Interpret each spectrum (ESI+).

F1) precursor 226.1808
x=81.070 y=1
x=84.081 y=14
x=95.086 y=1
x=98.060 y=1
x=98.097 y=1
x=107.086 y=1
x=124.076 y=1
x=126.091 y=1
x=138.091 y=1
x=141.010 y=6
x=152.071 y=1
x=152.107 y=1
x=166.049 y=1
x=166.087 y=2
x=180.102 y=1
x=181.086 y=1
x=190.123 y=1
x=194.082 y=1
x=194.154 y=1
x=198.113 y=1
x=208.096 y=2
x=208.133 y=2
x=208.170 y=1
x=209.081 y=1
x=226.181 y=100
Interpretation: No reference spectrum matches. No formula scored well. Small ions: 138.091 C8H12NO+, 98.097 C6H12N+, 84.081 C5H10N+. Observed at 3.4 min.

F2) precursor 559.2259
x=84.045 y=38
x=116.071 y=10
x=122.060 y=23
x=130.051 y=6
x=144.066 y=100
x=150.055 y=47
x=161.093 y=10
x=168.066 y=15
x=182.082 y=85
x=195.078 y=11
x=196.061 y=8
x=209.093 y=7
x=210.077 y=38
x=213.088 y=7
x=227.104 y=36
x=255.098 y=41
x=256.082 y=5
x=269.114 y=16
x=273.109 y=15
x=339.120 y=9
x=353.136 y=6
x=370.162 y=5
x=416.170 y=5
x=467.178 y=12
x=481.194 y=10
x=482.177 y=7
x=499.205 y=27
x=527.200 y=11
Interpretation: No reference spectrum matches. No formula scored well. Small ions: 144.066 C6H10NO3+, 122.060 C7H8NO+, 84.045 C4H6NO+. Observed at 3.5 min.

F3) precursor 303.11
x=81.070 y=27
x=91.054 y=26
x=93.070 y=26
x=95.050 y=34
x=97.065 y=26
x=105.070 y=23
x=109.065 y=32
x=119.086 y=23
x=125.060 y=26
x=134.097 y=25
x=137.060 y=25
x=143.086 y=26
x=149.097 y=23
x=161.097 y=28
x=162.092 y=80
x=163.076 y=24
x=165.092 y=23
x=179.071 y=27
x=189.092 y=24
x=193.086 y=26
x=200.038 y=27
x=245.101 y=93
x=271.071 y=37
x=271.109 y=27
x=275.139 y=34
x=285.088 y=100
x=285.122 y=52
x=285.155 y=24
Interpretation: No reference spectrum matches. No formula scored well. Small ions: 109.065 C7H9O+, 95.050 C6H7O+, 81.070 C6H9+. Observed at 3.5 min.

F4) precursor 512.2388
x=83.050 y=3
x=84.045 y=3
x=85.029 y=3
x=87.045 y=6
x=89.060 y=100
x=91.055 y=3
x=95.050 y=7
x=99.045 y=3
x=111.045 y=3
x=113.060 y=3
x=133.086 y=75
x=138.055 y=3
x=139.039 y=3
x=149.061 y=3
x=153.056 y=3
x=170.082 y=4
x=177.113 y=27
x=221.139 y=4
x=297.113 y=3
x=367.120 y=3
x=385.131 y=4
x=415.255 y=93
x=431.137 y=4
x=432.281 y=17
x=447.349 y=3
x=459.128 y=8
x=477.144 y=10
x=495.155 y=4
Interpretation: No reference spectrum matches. No formula scored well. Small ions: 133.086 C6H13O3+, 95.050 C6H7O+, 89.060 C4H9O2+. Observed at 3.5 min.

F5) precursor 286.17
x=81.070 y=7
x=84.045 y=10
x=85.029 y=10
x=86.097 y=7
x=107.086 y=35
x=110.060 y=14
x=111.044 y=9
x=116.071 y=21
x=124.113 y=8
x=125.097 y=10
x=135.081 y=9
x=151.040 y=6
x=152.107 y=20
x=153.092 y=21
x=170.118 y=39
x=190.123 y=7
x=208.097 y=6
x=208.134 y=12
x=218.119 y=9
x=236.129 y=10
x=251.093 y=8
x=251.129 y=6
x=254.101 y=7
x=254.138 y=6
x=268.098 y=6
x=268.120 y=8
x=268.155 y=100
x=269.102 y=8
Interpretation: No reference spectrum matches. No formula scored well. Small ions: 152.107 C9H14NO+, 110.060 C6H8NO+, 107.086 C8H11+. Observed at 3.5 min.

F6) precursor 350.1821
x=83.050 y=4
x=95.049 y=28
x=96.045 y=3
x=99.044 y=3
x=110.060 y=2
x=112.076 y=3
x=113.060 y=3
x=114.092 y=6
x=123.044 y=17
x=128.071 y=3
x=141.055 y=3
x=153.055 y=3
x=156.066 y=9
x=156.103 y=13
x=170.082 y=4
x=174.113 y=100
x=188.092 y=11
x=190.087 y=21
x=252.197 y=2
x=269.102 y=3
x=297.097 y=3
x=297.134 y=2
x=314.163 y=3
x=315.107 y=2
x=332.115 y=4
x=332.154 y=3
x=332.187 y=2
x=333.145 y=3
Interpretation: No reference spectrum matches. No formula scored well. Small ions: 174.113 C8H16NO3+, 123.044 C7H7O2+, 95.049 C6H7O+. Observed at 3.5 min.

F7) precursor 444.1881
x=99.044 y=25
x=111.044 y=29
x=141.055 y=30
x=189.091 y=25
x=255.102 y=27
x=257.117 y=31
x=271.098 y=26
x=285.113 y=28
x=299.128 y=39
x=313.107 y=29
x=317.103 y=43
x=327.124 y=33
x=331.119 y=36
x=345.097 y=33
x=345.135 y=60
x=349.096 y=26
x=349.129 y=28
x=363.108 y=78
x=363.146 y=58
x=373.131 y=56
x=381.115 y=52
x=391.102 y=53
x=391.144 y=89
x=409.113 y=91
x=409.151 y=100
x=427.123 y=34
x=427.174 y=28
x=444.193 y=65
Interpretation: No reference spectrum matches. No formula scored well. Small ions: 141.055 C7H9O3+, 111.044 C6H7O2+, 99.044 C5H7O2+. Observed at 3.6 min.

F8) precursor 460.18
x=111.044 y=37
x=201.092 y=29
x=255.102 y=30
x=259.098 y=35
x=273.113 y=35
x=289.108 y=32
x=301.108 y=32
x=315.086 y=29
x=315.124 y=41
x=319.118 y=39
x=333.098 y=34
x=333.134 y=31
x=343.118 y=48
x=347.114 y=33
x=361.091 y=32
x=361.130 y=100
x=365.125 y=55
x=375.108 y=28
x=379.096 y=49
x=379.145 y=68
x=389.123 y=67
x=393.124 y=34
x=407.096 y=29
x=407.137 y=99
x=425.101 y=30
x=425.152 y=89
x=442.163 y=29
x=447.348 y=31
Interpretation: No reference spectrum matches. No formula scored well. Small ions: 111.044 C6H7O2+. Observed at 3.6 min.

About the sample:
Source given for the study: environmental samples
MS platform: Q Exactive
Preparation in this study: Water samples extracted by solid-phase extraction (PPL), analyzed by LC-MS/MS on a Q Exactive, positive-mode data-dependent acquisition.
Extract: solid-phase extraction (PPL)
Material: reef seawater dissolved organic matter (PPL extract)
Setting: coral reef, Moorea
Dataset: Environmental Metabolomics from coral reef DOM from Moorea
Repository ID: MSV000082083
